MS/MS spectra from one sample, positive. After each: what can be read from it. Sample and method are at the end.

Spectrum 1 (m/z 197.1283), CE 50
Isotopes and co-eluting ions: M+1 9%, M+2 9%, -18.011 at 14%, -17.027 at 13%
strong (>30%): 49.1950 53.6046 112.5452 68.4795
Composition C10H17N2O2+; not identified further. This scan alone may not settle the call. Much of the strong signal is not assigned to this ion. It comes off at 0.1 min.

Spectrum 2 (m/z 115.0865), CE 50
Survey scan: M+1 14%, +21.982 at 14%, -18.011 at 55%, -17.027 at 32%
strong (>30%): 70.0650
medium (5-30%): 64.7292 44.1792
Neutral losses: CH3NO to 70.0650. C5H11N2O+; most likely C5H10N2O as [M+H]+. No structure assigned. This scan alone may not settle the call. Confidence 0.72. It comes off at 0.1 min.
Structure candidates for C5H10N2O [M+H]+, most likely first: prolinamide, NC(=O)C1CCCN1: 0.10; 3-aminopiperidin-2-one, NC1CCCNC1=O: 0.04; something else: 0.86

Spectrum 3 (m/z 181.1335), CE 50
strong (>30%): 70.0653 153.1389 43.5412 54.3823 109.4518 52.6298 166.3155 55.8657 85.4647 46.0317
Neutral losses: CO to 153.1389. C10H17N2O+; most likely C10H16N2O as [M+H]+. No structure assigned. Much of the strong signal is not assigned to this ion. The spectrum may be mixed. It comes off at 0.1 min.

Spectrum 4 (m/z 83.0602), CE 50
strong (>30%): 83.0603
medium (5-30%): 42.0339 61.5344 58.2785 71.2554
Composition C4H7N2+; not identified further. This scan alone may not settle the call. It comes off at 0.1 min.

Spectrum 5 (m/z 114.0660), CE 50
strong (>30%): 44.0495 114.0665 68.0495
C4H8N3O+; most likely C4H7N3O as [M+H]+. No structure assigned. Confidence 0.88. The spectrum may be mixed. It comes off at 0.1 min.
Structure candidates for C4H7N3O [M+H]+, most likely first: Creatinine, CN1CC(=O)NC1=N: 0.40; something else: 0.60

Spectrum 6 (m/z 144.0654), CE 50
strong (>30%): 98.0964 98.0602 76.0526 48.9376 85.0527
Neutral losses: CH2O2 to 98.0602. C6H10NO3+; most likely C6H9NO3 as [M+H]+. No structure assigned. Confidence 0.77. The spectrum may be mixed. It comes off at 0.1 min.

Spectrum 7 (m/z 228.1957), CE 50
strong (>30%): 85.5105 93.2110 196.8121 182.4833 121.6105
Composition C13H26NO2+; not identified further. This scan alone may not settle the call. The spectrum may be mixed. It comes off at 0.1 min.

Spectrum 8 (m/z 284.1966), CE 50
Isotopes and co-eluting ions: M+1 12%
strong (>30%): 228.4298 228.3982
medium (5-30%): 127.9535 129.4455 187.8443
Best ion formula, uncertain: C14H26N3O3+. This ion alone may not settle the call. Much of the strong signal is not assigned to this ion. It comes off at 0.1 min.

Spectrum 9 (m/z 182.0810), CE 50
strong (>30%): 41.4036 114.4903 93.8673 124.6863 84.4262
Composition C9H12NO3+; not identified further. This scan alone may not settle the call. Much of the strong signal is not assigned to this ion. The spectrum may be mixed. It comes off at 0.1 min.

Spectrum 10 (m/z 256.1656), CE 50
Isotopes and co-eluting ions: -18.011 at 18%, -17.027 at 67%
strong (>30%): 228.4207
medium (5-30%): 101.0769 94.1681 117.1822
Composition C12H22N3O3+; not identified further. This scan alone may not settle the call. Much of the strong signal is not assigned to this ion. It comes off at 0.1 min.

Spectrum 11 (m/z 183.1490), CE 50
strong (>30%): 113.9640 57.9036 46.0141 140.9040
Composition C10H19N2O+; not identified further. This scan alone may not settle the call. Much of the strong signal is not assigned to this ion. The spectrum may be mixed. It comes off at 0.1 min.

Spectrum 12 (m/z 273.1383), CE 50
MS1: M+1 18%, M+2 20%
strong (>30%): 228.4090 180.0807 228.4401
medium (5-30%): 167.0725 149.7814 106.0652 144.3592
C19H17N2+; most likely C19H16N2 as [M+H]+. No structure assigned. Much of the strong signal is not assigned to this ion. It comes off at 0.1 min.

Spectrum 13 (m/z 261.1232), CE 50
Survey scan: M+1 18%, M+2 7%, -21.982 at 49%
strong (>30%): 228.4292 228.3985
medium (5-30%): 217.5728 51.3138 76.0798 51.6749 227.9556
Composition C14H17N2O3+; not identified further. This scan alone may not settle the call. Much of the strong signal is not assigned to this ion. It comes off at 0.1 min.

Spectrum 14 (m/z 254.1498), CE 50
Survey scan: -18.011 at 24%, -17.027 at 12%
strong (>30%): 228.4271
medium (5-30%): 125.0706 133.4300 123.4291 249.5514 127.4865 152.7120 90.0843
Composition C12H20N3O3+; not identified further. This scan alone may not settle the call. Much of the strong signal is not assigned to this ion. It comes off at 0.1 min.

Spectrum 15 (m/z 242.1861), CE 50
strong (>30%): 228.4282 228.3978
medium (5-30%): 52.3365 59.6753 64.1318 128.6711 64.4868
Composition C12H24N3O2+; not identified further. This scan alone may not settle the call. Much of the strong signal is not assigned to this ion. The spectrum may be mixed. It comes off at 0.1 min.

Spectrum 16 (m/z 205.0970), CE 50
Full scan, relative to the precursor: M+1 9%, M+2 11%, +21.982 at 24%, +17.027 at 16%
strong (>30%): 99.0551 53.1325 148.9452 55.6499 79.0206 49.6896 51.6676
Best ion formula, uncertain: C11H13N2O2+. Much of the strong signal is not assigned to this ion. It comes off at 0.1 min.

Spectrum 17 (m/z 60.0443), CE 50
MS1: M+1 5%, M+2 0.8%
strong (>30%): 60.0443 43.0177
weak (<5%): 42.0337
Neutral losses: NH3 to 43.0177. Composition C2H6NO+; not identified further. Likely class: Carboximidic acids and derivatives. Confidence 1.00. It comes off at 0.1 min.

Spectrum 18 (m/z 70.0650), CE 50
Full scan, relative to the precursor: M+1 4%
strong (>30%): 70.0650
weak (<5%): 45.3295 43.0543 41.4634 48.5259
Neutral losses: HCN to 43.0543. Composition C4H8N+; not identified further. This scan alone may not settle the call. It comes off at 0.1 min.

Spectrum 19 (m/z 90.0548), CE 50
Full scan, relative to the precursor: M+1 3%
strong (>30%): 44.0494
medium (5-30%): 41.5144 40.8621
Neutral losses: CH2O2 to 44.0494. C3H8NO2+; most likely C3H7NO2 as [M+H]+. No structure assigned. This scan alone may not settle the call. Confidence 0.71. It comes off at 0.1 min.
Structure candidates for C3H7NO2 [M+H]+, most likely first: Alanine, CC(N)C(=O)O: 0.31; Sarcosine, CNCC(=O)O: 0.03; beta-Alanine, NCCC(=O)O: 0.03; something else: 0.63

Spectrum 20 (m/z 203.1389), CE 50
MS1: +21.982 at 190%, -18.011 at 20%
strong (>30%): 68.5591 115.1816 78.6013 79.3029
Composition C9H19N2O3+; not identified further. This scan alone may not settle the call. Much of the strong signal is not assigned to this ion. It comes off at 0.1 min.

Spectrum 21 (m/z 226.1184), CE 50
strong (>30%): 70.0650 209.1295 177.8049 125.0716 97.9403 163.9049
Composition C10H16N3O3+; not identified further. This ion alone may not settle the call. Much of the strong signal is not assigned to this ion. The spectrum may be mixed. It comes off at 0.1 min.

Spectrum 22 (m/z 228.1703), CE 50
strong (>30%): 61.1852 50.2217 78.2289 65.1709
Best ion formula, uncertain: C11H22N3O2+. This scan alone may not settle the call. Much of the strong signal is not assigned to this ion. The spectrum may be mixed. It comes off at 0.1 min.

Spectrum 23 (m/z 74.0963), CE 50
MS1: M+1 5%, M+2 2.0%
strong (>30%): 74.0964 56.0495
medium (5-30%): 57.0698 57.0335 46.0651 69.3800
Neutral losses: NH3 to 57.0698, C2H4 to 46.0651. Composition C4H12N+; not identified further. It comes off at 0.1 min.

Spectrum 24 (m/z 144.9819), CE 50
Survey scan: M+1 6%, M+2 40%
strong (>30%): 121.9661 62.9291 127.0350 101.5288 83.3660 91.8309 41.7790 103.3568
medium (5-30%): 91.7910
Likely inorganic or metal-containing ion. This scan alone may not settle the call. Confidence 0.78. It comes off at 0.1 min.

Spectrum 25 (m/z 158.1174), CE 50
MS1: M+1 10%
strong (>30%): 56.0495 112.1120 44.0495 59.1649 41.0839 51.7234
Neutral losses: CH2O2 to 112.1120. C8H16NO2+; most likely C8H15NO2 as [M+H]+. No structure assigned. Confidence 0.77. It comes off at 0.1 min.

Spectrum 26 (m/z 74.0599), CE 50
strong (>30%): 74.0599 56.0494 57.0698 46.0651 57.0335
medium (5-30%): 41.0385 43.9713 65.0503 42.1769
Neutral losses: NH3 to 57.0335, H2O to 56.0494, CO to 46.0651. C3H8NO+; most likely C3H7NO as [M+H]+. No structure assigned. Confidence 0.96. The spectrum may be mixed. It comes off at 0.1 min.
Structure candidates for C3H7NO [M+H]+, most likely first: Aminoacetone, CC(=O)CN: 0.16; Alaninal, CC(N)C=O: 0.09; Propanamide, CCC(N)=O: 0.06; 3-Aminopropanal, NCCC=O: 0.04; something else: 0.65

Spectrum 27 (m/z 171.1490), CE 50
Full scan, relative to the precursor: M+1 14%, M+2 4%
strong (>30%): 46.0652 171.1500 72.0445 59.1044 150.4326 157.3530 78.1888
Composition C9H19N2O+; not identified further. This scan alone may not settle the call. It comes off at 0.1 min.

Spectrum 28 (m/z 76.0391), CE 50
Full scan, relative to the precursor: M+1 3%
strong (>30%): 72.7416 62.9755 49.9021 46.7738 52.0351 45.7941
Best ion formula, uncertain: C2H6NO2+. Much of the strong signal is not assigned to this ion. It comes off at 0.1 min.

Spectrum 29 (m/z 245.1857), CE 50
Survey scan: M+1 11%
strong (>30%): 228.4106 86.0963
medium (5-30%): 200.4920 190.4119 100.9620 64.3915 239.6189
Composition C12H25N2O3+; not identified further. This scan alone may not settle the call. Much of the strong signal is not assigned to this ion. It comes off at 0.1 min.

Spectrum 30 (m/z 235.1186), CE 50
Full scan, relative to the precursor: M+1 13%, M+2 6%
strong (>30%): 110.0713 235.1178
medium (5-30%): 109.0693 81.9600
Best ion formula, uncertain: C11H15N4O2+. Confidence 0.64. It comes off at 0.1 min.
Structure candidates for C11H14N4O2 [M+H]+, most likely first: Cyclo(his-pro), O=C1C(Cc2cnc[nH]2)N=C(O)C2CCCN12: 0.43; something else: 0.57

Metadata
Instrument: Thermo Orbitrap Exploris 240
Run type: pooled QC
Run details: material: Bacterial cells
Study: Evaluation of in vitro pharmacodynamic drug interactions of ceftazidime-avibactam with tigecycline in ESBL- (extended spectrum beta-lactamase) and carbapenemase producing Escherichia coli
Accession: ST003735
